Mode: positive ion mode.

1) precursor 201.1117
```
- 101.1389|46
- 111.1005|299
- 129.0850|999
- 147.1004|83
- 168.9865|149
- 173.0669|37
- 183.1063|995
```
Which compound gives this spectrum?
Ion formula probably C10H17O4+. This scan alone may not settle the call. Some main peaks are unassigned, so the spectrum may be mixed. Retention 59 s.

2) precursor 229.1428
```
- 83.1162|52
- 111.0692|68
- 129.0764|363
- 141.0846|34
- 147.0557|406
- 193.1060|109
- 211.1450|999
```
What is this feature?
Ion formula probably C12H21O4+. This scan alone may not settle the call. Some main peaks are unassigned, so the spectrum may be mixed. Retention 59 s.

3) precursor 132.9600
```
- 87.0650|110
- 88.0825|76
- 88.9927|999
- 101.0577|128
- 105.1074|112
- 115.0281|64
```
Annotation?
Likely inorganic or metal-containing ion. This scan alone may not settle the call. (p = 0.78). Retention 60 s.

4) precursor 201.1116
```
- 101.1375|44
- 111.0790|295 (C7H11O+)
- 129.0754|999
- 147.0941|72
- 154.9813|35
- 169.0074|162
- 183.1003|990 (C10H15O3+)
```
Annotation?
Ion formula probably C10H17O4+. This scan alone may not settle the call. (p = 0.68). Retention 60 s.

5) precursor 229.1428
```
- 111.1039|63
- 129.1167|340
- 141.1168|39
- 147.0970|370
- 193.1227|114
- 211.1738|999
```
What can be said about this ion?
Composition C12H21O4+; not identified further. This scan alone may not settle the call. Some main peaks are unassigned, so the spectrum may be mixed. Retention 61 s.

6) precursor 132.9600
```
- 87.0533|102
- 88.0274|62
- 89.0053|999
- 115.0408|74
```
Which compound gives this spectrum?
Likely inorganic or metal-containing ion. This scan alone may not settle the call. (p = 0.78). Retention 61 s.

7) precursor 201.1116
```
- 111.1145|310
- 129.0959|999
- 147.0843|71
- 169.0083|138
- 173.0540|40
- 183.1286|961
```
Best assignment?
Ion formula probably C10H17O4+. This scan alone may not settle the call. Some main peaks are unassigned, so the spectrum may be mixed. Retention 61 s.

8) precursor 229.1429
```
- 83.1128|52
- 101.1204|33
- 111.0724|70
- 129.0660|380
- 141.1160|47
- 147.0521|459
- 193.0837|118
- 211.1334|999 (C12H19O3+)
```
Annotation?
Ion formula probably C12H21O4+. This scan alone may not settle the call. (p = 0.72). Retention 62 s.

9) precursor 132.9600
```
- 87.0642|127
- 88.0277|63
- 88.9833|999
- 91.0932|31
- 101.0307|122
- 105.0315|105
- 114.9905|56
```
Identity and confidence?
Likely inorganic or metal-containing ion. (p = 0.80). Retention 62 s.

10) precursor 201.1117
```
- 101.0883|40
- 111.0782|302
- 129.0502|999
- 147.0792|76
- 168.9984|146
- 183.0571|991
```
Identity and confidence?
Ion formula probably C10H17O4+. This scan alone may not settle the call. Some main peaks are unassigned, so the spectrum may be mixed. Retention 62 s.

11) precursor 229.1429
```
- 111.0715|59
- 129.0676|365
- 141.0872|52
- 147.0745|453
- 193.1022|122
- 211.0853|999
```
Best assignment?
Ion formula probably C12H21O4+. This scan alone may not settle the call. Some main peaks are unassigned, so the spectrum may be mixed. Retention 63 s.

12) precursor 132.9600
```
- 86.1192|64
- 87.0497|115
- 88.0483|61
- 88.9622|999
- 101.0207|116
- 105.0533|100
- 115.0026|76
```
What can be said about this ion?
Likely inorganic or metal-containing ion. This scan alone may not settle the call. (p = 0.78). Retention 63 s.

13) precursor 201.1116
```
- 101.1008|38
- 111.0974|312
- 129.0543|973 (C6H9O3+)
- 147.0888|75
- 168.9960|171
- 173.0675|41
- 183.1031|999 (C10H15O3+)
```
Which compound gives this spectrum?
Ion formula probably C10H17O4+. This scan alone may not settle the call. (p = 0.63). Retention 63 s.

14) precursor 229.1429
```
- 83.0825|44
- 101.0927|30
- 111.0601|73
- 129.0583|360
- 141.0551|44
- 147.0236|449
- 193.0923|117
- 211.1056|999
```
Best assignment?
Ion formula probably C12H21O4+. This scan alone may not settle the call. Some main peaks are unassigned, so the spectrum may be mixed. Retention 64 s.

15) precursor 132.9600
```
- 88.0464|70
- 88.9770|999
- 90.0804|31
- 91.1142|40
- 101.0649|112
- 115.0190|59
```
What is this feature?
Likely inorganic or metal-containing ion. This scan alone may not settle the call. (p = 0.78). Retention 64 s.

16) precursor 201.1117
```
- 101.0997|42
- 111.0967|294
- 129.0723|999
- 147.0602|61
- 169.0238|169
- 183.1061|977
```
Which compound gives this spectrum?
Ion formula probably C10H17O4+. This scan alone may not settle the call. Some main peaks are unassigned, so the spectrum may be mixed. Retention 64 s.

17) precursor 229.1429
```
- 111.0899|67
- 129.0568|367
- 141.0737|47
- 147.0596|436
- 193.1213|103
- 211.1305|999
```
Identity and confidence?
Ion formula probably C12H21O4+. This scan alone may not settle the call. Retention 65 s.

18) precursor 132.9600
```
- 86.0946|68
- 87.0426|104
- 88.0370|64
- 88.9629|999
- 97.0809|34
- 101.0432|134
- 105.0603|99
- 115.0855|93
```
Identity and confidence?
Likely inorganic or metal-containing ion. This scan alone may not settle the call. (p = 0.78). Retention 65 s.

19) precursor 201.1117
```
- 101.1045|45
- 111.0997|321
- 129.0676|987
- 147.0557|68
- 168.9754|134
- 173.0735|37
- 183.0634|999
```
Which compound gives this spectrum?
Ion formula probably C10H17O4+. This scan alone may not settle the call. Some main peaks are unassigned, so the spectrum may be mixed. Retention 66 s.

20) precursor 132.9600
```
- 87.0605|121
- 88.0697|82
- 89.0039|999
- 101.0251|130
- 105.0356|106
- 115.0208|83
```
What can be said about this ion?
Likely inorganic or metal-containing ion. This scan alone may not settle the call. (p = 0.78). Retention 66 s.

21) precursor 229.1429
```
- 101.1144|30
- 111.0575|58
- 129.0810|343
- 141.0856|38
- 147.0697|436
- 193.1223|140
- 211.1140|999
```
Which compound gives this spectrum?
Ion formula probably C12H21O4+. This scan alone may not settle the call. Some main peaks are unassigned, so the spectrum may be mixed. Retention 67 s.

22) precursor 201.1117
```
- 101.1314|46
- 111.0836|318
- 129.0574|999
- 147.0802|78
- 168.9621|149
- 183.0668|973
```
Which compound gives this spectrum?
Ion formula probably C10H17O4+. This scan alone may not settle the call. Some main peaks are unassigned, so the spectrum may be mixed. Retention 67 s.

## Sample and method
Source: Homo sapiens
MS platform: LTQ Orbitrap Velos (Thermo Scientific)
Sample: material: maternal plasma
Title: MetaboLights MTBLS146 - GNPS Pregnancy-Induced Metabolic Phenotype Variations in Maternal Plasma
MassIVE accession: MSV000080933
